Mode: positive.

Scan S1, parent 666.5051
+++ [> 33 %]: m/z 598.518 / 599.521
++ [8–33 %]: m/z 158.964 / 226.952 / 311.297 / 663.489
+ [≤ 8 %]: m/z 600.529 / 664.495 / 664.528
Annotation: Reads as inorganic or metal-containing ion. This scan alone may not settle the call. Retention time: 11.3 min.

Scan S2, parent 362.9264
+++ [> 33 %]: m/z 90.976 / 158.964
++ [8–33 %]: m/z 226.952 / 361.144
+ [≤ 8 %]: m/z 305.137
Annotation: Reads as inorganic or metal-containing ion. Retention time: 12.1 min.

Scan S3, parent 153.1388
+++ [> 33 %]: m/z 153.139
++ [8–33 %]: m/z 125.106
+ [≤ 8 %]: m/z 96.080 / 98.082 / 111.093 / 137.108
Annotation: The ion is C9H17N2+. This scan alone may not settle the call. Retention time: 10.5 min.

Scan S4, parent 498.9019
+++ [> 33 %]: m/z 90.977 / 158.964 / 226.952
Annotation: Likely salt cluster ion: C7H3O10F6Na6+. Retention time: 12.4 min.

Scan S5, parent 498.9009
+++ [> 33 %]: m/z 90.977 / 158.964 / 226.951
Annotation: Likely salt cluster ion: C7H3O10F6Na6+. Retention time: 12.3 min.

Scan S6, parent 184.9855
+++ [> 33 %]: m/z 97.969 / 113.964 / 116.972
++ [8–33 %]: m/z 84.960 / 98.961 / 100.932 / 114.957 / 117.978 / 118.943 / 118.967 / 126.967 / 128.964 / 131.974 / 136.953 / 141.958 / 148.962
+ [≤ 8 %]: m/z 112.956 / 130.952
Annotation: Reads as inorganic or metal-containing ion. Retention time: 12.5 min.

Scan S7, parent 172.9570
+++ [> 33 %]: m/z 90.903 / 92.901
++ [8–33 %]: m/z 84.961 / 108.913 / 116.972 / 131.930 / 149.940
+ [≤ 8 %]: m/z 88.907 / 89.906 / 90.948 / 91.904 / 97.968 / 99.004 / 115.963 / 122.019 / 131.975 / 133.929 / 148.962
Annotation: Reads as inorganic or metal-containing ion. Retention time: 12.5 min.

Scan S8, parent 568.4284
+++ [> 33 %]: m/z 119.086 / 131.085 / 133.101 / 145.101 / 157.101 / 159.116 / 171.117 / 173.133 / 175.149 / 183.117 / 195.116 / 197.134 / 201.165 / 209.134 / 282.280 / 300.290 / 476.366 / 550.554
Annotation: Small ions: 173.133 C13H17+, 171.117 C13H15+, 157.101 C12H13+, 145.101 C11H13+, 133.101 C10H13+, 131.085 C10H11+, 119.086 C9H11+. Retention time: 9.9 min.

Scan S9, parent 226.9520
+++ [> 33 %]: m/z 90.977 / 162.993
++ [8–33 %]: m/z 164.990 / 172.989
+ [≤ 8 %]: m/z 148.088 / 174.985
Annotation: Likely salt cluster ion: C3H3O6Na4+. Retention time: 12.3 min.

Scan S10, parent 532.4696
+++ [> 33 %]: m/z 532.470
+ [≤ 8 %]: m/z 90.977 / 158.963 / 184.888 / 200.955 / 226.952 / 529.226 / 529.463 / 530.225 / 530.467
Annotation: The ion is C32H63NNaO3+. This ion alone may not settle the call. Retention time: 10.5 min.

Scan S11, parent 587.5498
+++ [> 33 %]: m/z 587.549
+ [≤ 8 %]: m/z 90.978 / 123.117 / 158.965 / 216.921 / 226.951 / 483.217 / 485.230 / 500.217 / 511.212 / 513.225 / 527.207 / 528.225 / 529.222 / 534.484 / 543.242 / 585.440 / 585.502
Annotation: Reads as inorganic or metal-containing ion. This scan alone may not settle the call. Retention time: 10.9 min.

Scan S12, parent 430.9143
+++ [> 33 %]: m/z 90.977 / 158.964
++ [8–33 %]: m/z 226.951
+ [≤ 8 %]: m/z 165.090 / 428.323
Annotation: Likely salt cluster ion: C6H6O12Na7+. Retention time: 11.9 min.

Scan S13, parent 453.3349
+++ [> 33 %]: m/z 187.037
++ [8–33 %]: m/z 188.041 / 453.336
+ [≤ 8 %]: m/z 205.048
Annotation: Tentative composition C28H46NaO3+. Retention time: 10.6 min.
Structure candidates for C28H46O3 [M+Na]+, most likely first: Cc1c(O)cc2c(c1C=O)OC(C)(CCCC(C)CCCC(C)CCCC(C)C)CC2: 0.11; Cc1cc(O)c(C=O)c2c1OC(C)(CCCC(C)CCCC(C)CCCC(C)C)CC2: 0.10; CC(=O)c1c(O)ccc2c1OC(C)(CCCC(C)CCCC(C)CCCC(C)C)CC2: 0.06; CC(=O)c1cc2c(cc1O)OC(C)(CCCC(C)CCCC(C)CCCC(C)C)CC2: 0.04; other: 0.69
Assigned peaks: 187.037: C9H8NaO3+; 453.336: precursor

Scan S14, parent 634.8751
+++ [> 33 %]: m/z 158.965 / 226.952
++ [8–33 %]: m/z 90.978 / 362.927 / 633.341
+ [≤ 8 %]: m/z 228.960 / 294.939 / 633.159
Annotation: Reads as inorganic or metal-containing ion. Retention time: 12.1 min.

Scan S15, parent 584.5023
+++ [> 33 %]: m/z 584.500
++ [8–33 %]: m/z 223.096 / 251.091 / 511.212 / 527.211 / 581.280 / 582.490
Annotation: The ion is C36H67NNaO3+. This ion alone may not settle the call. Retention time: 11.2 min.

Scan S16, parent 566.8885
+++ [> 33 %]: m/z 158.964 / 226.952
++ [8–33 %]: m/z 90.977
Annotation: Reads as inorganic or metal-containing ion. Retention time: 12.3 min.

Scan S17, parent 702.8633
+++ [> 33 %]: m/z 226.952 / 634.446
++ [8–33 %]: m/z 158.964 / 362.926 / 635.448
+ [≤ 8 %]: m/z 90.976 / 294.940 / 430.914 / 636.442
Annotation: Likely salt cluster ion: C7H14O21P2Na9+. Retention time: 12.3 min.

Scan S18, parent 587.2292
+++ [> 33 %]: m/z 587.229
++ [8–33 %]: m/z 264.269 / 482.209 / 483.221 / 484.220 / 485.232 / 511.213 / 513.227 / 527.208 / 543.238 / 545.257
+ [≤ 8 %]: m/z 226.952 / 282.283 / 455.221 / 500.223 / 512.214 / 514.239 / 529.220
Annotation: Precursor loses CO2 to 543.238, C2H4O2 to 527.208. Retention time: 10.3 min.

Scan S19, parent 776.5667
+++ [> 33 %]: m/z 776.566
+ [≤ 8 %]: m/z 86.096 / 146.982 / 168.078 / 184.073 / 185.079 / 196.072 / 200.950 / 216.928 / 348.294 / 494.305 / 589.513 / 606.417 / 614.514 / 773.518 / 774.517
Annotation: Precursor loses C6H10O5 to 614.514. Small ions: 86.096 C5H12N+. Retention time: 10.1 min.

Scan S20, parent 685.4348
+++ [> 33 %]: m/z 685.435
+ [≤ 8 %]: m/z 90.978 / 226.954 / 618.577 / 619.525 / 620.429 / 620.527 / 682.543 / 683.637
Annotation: Tentative composition C42H63NaO4P+. This ion alone may not settle the call. Retention time: 11.6 min.

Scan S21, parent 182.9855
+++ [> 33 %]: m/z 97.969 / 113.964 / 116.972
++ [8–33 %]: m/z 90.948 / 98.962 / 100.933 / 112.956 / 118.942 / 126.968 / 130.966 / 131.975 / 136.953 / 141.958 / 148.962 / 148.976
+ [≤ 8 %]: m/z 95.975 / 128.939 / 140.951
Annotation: Reads as inorganic or metal-containing ion. Retention time: 12.6 min.

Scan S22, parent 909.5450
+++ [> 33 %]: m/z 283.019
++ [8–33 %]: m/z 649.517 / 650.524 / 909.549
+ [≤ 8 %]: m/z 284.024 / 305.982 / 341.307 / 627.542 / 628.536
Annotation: Ion C47H83NaO13P+, likely [M+Na]+ of C47H83O13P; structure open. Class: Glycerophospholipids. Retention time: 9.7 min.
Assigned peaks: 283.019: C6H13NaO9P+; 909.549: precursor

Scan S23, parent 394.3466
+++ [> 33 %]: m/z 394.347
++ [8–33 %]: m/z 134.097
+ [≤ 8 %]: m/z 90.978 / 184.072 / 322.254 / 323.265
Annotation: Likely DODPA, CC(C)(C)CC(C)(C)c1ccc(Nc2ccc(C(C)(C)CC(C)(C)C)cc2)cc1 (C28H43N, [M+H]+). Class: Benzene and substituted derivatives. Retention time: 10.2 min.
Structure candidates for C28H43N [M+H]+, most likely first: DODPA, CC(C)(C)CC(C)(C)c1ccc(Nc2ccc(C(C)(C)CC(C)(C)C)cc2)cc1: 0.77; CCC(C)CC(C)(C)c1ccc(Nc2ccc(C(C)(C)CC(C)(C)C)cc2)cc1: 0.09; CC(C)CCC(C)(C)c1ccc(Nc2ccc(C(C)(C)CC(C)(C)C)cc2)cc1: 0.05; other: 0.09
Assigned peaks: 134.097: C9H12N+; 322.254: C23H32N+; 394.347: precursor

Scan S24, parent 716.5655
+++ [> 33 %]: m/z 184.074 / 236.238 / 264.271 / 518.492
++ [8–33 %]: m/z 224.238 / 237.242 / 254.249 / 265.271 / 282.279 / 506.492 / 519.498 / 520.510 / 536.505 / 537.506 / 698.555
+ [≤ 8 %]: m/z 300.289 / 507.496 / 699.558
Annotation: Precursor loses H2O to 698.555. Ranked ion formulas (unconfirmed): C44H78NO4S+, score 0.09. Retention time: 9.9 min.

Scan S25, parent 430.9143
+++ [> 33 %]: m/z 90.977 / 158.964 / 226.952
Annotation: Likely salt cluster ion: C6H6O12Na7+. Retention time: 12.4 min.

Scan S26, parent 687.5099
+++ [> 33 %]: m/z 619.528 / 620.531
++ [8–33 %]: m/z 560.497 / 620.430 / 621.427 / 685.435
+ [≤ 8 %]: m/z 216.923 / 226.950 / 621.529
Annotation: Reads as inorganic or metal-containing ion. Retention time: 11.2 min.

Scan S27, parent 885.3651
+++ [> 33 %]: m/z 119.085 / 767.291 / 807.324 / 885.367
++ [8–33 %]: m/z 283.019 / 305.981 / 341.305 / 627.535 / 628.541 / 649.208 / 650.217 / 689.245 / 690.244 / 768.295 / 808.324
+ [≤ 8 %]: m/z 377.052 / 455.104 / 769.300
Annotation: Tentatively CC(C)(c1ccccc1)c1ccc(OP2(=O)OCC3(CO2)COP(=O)(Oc2ccc(C(C)(C)c4ccccc4)cc2C(C)(C)c2ccccc2)OC3)c(C(C)(C)c2ccccc2)c1 (C53H58O8P2, [M+H]+). Retention time: 9.6 min.
Structure candidates for C53H58O8P2 [M+H]+, most likely first: CC(C)(c1ccccc1)c1ccc(OP2(=O)OCC3(CO2)COP(=O)(Oc2ccc(C(C)(C)c4ccccc4)cc2C(C)(C)c2ccccc2)OC3)c(C(C)(C)c2ccccc2)c1: 0.52; other: 0.48
Assigned peaks: 119.085: C9H11+; 341.305: C21H41O3+; 649.208: C42H35O3P2+; 650.217: C42H36O3P2+•; 690.244: C45H40O3P2+•; 807.324: C47H53O8P2+; 885.367: precursor

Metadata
Organism or sample type: Kyphosus
MS platform: maXis
Material: gut digesta
Method: polar C18, ESI positive, DDA, maXis HD
Gut section: midgut 1
Extract: 50% MeOH/H2O
Study: Fishgut Samples from Kona June 2019
